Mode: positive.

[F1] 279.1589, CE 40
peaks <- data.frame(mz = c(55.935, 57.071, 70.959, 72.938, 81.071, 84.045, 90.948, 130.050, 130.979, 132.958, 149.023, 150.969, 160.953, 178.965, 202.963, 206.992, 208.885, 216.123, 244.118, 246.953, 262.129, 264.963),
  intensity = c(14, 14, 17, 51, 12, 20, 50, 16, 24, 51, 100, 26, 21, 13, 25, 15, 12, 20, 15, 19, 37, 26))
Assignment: Tentative composition C16H23O4+. Some main peaks are unassigned, so the spectrum may be mixed. The spectrum may be mixed. RT 133 s.

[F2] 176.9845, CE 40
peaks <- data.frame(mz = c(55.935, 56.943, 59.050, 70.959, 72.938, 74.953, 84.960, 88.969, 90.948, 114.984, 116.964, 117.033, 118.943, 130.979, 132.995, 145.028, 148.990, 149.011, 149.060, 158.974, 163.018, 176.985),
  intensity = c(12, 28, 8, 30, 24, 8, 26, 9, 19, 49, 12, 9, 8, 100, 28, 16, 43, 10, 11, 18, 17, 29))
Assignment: Likely inorganic or metal-containing ion. RT 133 s.

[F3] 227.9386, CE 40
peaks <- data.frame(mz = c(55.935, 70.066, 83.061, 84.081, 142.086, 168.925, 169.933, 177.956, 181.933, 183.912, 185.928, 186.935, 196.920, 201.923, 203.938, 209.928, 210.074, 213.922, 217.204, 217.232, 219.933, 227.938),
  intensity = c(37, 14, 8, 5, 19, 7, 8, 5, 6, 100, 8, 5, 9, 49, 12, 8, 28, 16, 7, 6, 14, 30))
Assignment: Likely inorganic or metal-containing ion. The spectrum may be mixed. RT 133 s.

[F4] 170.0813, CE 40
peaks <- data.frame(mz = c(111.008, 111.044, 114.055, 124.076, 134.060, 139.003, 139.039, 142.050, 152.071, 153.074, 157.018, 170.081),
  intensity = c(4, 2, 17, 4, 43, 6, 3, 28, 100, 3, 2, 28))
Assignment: [M+H]+ of C8H11NO3, probably pyridoxine, Cc1ncc(CO)c(CO)c1O. Likely class: Pyridines and derivatives. RT 134 s.
Chance of each structure for C8H11NO3 [M+H]+: pyridoxine, Cc1ncc(CO)c(CO)c1O, p=86% | not listed, p=14%
Peak assignments: 111.008: C5H3O3+ | 114.055: C5H8NO2+ | 124.076: C7H10NO+ | 134.060: C8H8NO+ | 142.050: C6H8NO3+ | 152.071: C8H10NO2+ | 170.081: C8H12NO3+ (precursor)

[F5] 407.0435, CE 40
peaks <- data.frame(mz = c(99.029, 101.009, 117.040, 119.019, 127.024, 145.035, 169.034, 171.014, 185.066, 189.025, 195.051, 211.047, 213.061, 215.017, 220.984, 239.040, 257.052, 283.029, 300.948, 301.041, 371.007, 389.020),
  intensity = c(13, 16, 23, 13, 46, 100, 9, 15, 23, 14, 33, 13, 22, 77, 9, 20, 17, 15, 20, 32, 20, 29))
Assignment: Ion formula C12H16NaO14+; adduct and structure open. Another ion of the same compound would help confirm this. The spectrum may be mixed. RT 134 s.
Peak assignments: 127.024: C2H7O6+ | 169.034: C4H9O7+ | 171.014: C3H7O8+ | 185.066: C5H13O7+ | 189.025: C3H9O9+ | 195.051: C6H11O7+ | 213.061: C6H13O8+ | 215.017: C6H8NaO7+ | 239.040: C7H11O9+ | 257.052: C7H13O10+ | 283.029: C8H11O11+ | 301.041: C8H13O12+

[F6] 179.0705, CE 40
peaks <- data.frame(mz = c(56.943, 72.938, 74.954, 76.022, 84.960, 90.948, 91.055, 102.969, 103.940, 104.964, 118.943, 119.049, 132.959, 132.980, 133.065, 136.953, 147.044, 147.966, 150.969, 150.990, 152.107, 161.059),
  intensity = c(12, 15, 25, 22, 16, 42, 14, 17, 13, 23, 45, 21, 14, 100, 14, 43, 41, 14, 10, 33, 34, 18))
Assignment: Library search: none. No confident formula. Losses from the precursor: CH4O to 147.044. Small ions: 91.055 C7H7+. The spectrum may be mixed. RT 134 s.

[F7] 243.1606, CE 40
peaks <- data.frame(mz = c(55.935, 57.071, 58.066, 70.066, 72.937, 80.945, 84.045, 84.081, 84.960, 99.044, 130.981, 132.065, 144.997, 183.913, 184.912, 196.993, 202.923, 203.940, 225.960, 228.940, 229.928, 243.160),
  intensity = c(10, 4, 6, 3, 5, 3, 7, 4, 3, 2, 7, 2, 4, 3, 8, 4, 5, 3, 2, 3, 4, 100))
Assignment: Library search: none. No confident formula. Small ions: 84.081 C5H10N+, 70.066 C4H8N+, 58.066 C3H8N+, 57.071 C4H9+. Often a marker: 84.081 (lysine or pipecolate immonium), 70.066 (proline immonium); isomers are possible. RT 135 s.

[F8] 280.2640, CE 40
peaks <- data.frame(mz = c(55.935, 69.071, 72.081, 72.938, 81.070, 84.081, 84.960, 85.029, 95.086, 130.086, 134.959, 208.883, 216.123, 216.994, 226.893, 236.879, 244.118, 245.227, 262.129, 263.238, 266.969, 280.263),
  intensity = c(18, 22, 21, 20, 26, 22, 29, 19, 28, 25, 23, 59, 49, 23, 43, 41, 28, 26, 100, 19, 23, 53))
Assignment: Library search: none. No confident formula. Small ions: 95.086 C7H11+, 84.081 C5H10N+, 81.070 C6H9+, 72.081 C4H10N+, 69.071 C5H9+. Often a marker: 84.081 (lysine or pipecolate immonium); isomers are possible. The spectrum may be mixed. RT 135 s.

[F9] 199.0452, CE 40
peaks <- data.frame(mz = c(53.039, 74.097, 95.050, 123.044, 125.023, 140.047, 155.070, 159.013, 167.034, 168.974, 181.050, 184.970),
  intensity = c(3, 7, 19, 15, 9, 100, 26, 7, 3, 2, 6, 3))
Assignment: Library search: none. No confident formula. The spectrum may be mixed. RT 135 s.

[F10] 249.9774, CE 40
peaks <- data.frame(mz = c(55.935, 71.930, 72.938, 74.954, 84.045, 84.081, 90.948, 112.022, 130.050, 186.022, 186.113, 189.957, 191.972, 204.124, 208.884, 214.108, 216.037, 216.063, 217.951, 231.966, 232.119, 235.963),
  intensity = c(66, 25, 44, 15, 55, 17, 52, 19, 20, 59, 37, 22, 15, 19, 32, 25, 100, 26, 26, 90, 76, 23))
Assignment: Reads as iron adduct ion (FeC6H10O7+). RT 135 s.

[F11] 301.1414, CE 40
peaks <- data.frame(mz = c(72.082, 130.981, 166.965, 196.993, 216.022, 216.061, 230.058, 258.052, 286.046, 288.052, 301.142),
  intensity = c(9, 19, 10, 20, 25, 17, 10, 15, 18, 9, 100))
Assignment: Tentative composition C16H22NaO4+. Another ion of the same compound would help confirm this. The spectrum may be mixed. RT 135 s.

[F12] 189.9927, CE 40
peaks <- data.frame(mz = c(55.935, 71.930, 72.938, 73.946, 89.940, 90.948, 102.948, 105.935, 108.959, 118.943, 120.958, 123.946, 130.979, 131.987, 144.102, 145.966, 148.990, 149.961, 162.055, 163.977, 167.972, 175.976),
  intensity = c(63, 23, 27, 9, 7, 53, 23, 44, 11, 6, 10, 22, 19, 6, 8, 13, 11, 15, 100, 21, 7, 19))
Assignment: Likely inorganic or metal-containing ion. RT 135 s.

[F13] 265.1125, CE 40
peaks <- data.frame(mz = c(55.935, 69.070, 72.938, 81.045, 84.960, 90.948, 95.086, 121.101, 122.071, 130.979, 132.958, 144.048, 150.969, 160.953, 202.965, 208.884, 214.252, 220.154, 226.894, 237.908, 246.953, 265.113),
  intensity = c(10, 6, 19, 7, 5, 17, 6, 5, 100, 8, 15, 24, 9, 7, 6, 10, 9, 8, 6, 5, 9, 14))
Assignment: Tentative composition C12H17N4OS+. Likely class: Diazines. The spectrum may be mixed. RT 136 s.
Peak assignments: 69.070: C5H9+ | 81.045: C4H5N2+ | 95.086: C7H11+ | 121.101: C9H13+ | 122.071: C6H8N3+ | 144.048: C6H10NOS+ | 265.113: C12H17N4OS+ (precursor)

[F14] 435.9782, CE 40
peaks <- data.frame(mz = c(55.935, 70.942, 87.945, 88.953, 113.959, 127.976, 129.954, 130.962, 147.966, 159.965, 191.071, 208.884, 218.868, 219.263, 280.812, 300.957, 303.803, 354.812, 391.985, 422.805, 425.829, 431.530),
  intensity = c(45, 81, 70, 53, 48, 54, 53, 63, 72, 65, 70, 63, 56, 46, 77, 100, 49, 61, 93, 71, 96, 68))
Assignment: Likely inorganic or metal-containing ion. RT 136 s.

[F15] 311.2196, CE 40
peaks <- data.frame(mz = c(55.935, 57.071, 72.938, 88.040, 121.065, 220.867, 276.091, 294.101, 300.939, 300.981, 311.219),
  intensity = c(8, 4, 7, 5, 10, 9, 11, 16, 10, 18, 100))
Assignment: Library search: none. No confident formula. Small ions: 57.071 C4H9+. RT 136 s.

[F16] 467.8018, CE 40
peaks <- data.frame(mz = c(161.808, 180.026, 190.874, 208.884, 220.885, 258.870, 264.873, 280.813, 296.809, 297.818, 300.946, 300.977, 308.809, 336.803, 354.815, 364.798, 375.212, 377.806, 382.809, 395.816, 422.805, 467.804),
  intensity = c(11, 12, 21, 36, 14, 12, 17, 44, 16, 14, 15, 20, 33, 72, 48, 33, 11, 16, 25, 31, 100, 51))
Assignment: Likely inorganic or metal-containing ion. RT 136 s.

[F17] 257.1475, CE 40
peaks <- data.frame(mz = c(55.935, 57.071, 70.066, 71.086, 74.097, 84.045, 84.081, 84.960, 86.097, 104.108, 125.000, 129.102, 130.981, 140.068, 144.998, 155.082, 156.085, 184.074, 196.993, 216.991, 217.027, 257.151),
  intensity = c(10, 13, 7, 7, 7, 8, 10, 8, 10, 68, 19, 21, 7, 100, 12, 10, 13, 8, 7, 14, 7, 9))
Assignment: Ion formula C10H22N2NaO4+; adduct and structure open. This scan alone may not settle the call. The spectrum may be mixed. RT 136 s.
Peak assignments: 57.071: C4H9+ | 70.066: C4H8N+ | 71.086: C5H11+ | 74.097: C4H12N+ | 84.045: C4H6NO+ | 84.081: C5H10N+ | 86.097: C5H12N+ | 104.108: C5H14NO+ | 129.102: C6H13N2O+ | 140.068: C5H11NNaO2+ | 155.082: C7H11N2O2+

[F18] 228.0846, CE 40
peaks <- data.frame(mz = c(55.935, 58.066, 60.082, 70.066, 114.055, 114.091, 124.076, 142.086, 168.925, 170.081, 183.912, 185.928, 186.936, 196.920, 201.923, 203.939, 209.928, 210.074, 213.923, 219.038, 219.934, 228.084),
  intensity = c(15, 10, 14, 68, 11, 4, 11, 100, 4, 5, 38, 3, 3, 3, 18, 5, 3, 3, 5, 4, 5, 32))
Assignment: Tentative composition C8H15NNaO5+. Another ion of the same compound would help confirm this. The spectrum may be mixed. RT 137 s.
Peak assignments: 58.066: C3H8N+ | 60.082: C3H10N+ | 70.066: C4H8N+ | 114.055: C5H8NO2+ | 114.091: C6H12NO+ | 124.076: C7H10NO+ | 142.086: C7H12NO2+ | 170.081: C8H12NO3+ | 228.084: C8H15NNaO5+ (precursor)

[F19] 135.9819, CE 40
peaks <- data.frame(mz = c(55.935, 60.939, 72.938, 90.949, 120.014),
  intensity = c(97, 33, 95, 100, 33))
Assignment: Likely inorganic or metal-containing ion. The spectrum may be mixed. RT 137 s.

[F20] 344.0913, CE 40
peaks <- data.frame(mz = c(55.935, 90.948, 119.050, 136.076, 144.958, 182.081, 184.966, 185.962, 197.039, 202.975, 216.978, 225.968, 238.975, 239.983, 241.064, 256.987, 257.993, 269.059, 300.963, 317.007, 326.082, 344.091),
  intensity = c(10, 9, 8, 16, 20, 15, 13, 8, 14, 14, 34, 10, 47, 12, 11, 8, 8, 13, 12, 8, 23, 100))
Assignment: Tentative composition C13H18N3O6S+. This scan alone may not settle the call. The spectrum may be mixed. RT 137 s.

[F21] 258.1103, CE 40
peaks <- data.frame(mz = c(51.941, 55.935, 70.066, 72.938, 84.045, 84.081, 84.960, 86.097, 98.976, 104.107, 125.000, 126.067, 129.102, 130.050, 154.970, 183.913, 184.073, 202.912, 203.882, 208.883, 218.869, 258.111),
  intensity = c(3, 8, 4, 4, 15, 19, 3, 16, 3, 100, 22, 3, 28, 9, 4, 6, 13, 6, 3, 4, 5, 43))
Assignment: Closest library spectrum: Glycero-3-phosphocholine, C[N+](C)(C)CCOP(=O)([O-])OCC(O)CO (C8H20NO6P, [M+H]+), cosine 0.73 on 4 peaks; too weak to name it. Candidate ion formulas, none certain: C8H21NO6P+ (50% of fragment height). Small ions: 130.050 C5H8NO3+, 129.102 C6H13N2O+, 104.107 C5H14NO+, 86.097 C5H12N+, 84.081 C5H10N+, 84.045 C4H6NO+. Often a marker: 104.107 (choline), 84.081 (lysine or pipecolate immonium), 84.045 (glutamate or glutamine fragment); isomers are possible. The spectrum may be mixed. RT 137 s.

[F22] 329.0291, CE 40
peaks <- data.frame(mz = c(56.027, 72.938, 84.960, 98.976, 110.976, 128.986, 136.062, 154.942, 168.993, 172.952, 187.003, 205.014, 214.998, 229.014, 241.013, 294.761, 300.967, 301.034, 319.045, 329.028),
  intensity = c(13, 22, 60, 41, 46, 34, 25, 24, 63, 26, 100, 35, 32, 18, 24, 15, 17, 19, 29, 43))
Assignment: Reads as calcium adduct ion (CaC10H13N2O8+). RT 137 s.

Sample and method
Source: Triticum aestivum
Mass spectrometer: Thermo Q Exactive HF-X Orbitrap
Sample metadata: strain: Zhoumai 22; extract: 80% methanol; material: grain; method: positive polarity, C18; sample source: wheat grains; chromatography: Reversed phase; Thermo Hypersil GOLD C18 (100 x 2.1mm, 1.9um)
Title: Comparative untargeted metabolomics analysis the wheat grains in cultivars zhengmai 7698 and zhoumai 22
